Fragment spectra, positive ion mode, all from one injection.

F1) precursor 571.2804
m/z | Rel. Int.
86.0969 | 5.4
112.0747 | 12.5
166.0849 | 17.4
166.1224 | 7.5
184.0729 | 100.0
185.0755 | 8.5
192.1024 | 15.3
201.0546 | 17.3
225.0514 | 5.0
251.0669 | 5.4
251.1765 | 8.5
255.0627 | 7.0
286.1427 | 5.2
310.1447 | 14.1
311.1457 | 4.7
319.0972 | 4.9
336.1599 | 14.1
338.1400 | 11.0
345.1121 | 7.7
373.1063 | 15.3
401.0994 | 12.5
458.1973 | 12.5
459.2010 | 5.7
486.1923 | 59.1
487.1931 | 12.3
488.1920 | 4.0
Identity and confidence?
Low-mass fragments fit 166.1224 C10H16NO+, 86.0969 C5H12N+. No confident formula. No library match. Eluted at 433 s.

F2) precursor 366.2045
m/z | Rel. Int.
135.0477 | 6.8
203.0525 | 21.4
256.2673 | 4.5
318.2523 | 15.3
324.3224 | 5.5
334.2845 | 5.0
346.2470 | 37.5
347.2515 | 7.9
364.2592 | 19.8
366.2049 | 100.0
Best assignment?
Composition C21H29NNaO3+; not identified further. Another ion of the same compound would help confirm this. Eluted at 442 s.

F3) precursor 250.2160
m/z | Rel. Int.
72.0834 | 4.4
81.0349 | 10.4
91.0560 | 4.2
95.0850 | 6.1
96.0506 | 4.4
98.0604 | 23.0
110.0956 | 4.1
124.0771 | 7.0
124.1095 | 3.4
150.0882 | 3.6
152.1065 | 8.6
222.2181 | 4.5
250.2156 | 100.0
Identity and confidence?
Composition C16H28NO+; not identified further. A better scan would help confirm this. Eluted at 447 s.

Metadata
Source given for the study: food metagenome
Mass spectrometer: maXis
Method: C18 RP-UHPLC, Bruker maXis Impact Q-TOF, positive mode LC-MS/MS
Extract: ethanol
Material: food and beverage
Project: Global Foodomics dataset 3500
MassIVE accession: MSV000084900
